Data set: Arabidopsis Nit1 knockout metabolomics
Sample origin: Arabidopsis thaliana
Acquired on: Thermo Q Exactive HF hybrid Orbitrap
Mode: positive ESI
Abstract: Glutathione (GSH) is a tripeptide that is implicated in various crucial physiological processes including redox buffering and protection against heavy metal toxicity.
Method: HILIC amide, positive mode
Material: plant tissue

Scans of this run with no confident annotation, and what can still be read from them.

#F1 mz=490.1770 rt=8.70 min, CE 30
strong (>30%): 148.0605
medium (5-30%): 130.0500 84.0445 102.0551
Probably not a sample metabolite as such: magnesium adduct ion, MgC17H30N4O11+. (p = 0.56)

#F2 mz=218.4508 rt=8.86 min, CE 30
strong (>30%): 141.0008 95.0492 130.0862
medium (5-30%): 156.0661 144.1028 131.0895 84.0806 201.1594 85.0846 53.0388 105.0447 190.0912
Unknown.

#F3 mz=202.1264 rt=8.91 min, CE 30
strong (>30%): 72.0809 [C4H10N+] 185.1650
medium (5-30%): 114.0915 [C6H12NO+ (loss of C4H8S)] 202.1263 [precursor] 131.1180 138.1278 [C9H16N+ (loss of CH4OS)] 126.1280 [C8H16N+ (loss of C2H4OS)]
weak (<5%): 93.0701 [C7H9+]
Tentatively 9-methanesulfinylnonanenitrile, C[S+]([O-])CCCCCCCCC#N (C10H19NOS, [M+H]+). (p = 0.58) The spectrum may be mixed.
Structure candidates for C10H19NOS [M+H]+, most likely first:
  58% 9-methanesulfinylnonanenitrile, C[S+]([O-])CCCCCCCCC#N
  42% not listed

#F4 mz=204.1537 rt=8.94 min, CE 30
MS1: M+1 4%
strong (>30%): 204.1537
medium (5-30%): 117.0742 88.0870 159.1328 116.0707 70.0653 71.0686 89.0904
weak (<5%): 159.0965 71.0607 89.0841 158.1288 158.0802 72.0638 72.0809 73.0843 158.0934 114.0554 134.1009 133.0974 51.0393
Composition C8H19N4O2+; not identified further. The selected precursor is its M+1 isotope peak.

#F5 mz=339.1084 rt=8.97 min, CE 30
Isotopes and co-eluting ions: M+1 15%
strong (>30%): 184.0735 [C5H15NO4P+]
weak (<5%): 86.0965 [C5H12N+]
[2M+H]+ of C4H12NO4P, probably Demanyl phosphate, CN(C)CCOP(=O)(O)O. Likely class: Organic phosphoric acids and derivatives. Another ion of the same compound would help confirm this. (p = 0.74)

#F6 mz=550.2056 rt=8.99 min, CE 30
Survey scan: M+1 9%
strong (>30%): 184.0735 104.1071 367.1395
Tentative formulas, best first: C23H37NO12P+, score 0.73; C28H33NNaO9+, score 0.26. If C23H37NO12P+: fragment formulas: 367.1395 C18H23O8+, 184.0735 C5H15NO4P+, 104.1071 C5H14NO+.

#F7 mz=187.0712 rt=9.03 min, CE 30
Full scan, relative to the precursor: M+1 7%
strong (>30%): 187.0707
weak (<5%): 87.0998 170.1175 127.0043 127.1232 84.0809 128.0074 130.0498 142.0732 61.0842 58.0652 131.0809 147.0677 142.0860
Composition C7H11N2O4+; not identified further. A better scan would help confirm this.

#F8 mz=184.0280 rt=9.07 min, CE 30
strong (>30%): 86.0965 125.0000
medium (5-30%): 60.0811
By mass alone: 60.0811 C3H10N+. The spectrum may be mixed.

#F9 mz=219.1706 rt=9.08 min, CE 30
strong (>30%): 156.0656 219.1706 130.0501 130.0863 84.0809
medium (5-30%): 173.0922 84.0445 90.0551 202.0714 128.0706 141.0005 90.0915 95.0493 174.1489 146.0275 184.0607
Ion C10H23N2O3+, likely [M+H]+ of C10H22N2O3; structure open. The spectrum may be mixed.

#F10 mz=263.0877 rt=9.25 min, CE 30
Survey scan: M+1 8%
strong (>30%): 130.0499 [C5H8NO3+]
medium (5-30%): 114.1026 173.1398 227.1503 131.1292 204.1233 186.1123 263.0881 [precursor] 70.0652 [C4H8N+] 72.0809 [C4H10N+] 102.0551 [C4H8NO2+] 60.0559
weak (<5%): 235.0927 [C8H15N2O6+ (loss of CO)] 114.0918 [C6H12NO+] 112.0869 134.0447 [C4H8NO4+]
Ion C9H15N2O7+, likely [M+H]+ of C9H14N2O7; structure open. Likely class: Carboxylic acids and derivatives. (p = 0.89).
Structure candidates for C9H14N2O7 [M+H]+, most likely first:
  22% O=CN(CCN(CC(=O)O)CC(=O)O)CC(=O)O (in silico)
  78% not listed

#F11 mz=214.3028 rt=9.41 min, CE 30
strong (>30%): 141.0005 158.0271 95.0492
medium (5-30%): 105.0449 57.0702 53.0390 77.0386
Unassigned. The spectrum may be mixed.

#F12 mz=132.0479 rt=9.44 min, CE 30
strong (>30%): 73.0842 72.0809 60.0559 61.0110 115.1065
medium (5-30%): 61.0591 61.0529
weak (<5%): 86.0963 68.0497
Tentative composition C5H10NOS+. The spectrum may be mixed.

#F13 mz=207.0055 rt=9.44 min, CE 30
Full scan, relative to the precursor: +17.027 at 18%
strong (>30%): 109.0285 [C6H5O2+ (loss of H3PO4)]
medium (5-30%): 81.0336 [C5H5O+]
Ion C6H8O6P+, likely [M+H]+ of C6H7O6P; structure open. (p = 0.74).
Structure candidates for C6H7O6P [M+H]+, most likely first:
  12% 4-(phosphooxymethyl)-2-furancarboxaldehyde, O=Cc1cc(COP(=O)(O)O)co1
  12% (5-formylfuran-2-yl)methyl dihydrogen phosphate, O=Cc1ccc(COP(=O)(O)O)o1 (in silico)
  76% not listed

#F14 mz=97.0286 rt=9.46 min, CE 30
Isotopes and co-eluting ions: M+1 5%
strong (>30%): 97.0285 [precursor]
medium (5-30%): 69.0336 [C4H5O+ (loss of CO)]
weak (<5%): 71.0129 [C3H3O2+ (loss of C2H2)] 53.0026 [C3HO+ (loss of C2H4O)]
Ion C5H5O2+, likely [M+H]+ of C5H4O2; structure open. (p = 0.87).
Structure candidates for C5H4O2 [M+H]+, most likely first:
  7% 4-Pyrone, O=c1ccocc1
  5% 2,5-dioxabicyclo[4.1.0]hepta-1(6),3-diene, C1=COC2=C(C2)O1
  88% not listed

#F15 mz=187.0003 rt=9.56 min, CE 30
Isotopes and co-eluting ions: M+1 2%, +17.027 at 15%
strong (>30%): 98.9843 [H4O4P+ (loss of C3H4O3)] 140.9948 [C2H6O5P+ (loss of CH2O2)]
weak (<5%): 61.0287 [C2H5O2+] 187.0004 [precursor]
[M+H]+ of C3H7O7P, probably 3-phosphoglyceric acid, O=C(O)C(O)COP(=O)(O)O. Likely class: Organooxygen compounds. (p = 0.72).
Structure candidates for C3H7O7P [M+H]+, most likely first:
  72% 3-phosphoglyceric acid, O=C(O)C(O)COP(=O)(O)O
  7% 2-phosphoglyceric acid, O=C(O)C(CO)OP(=O)(O)O
  21% not listed
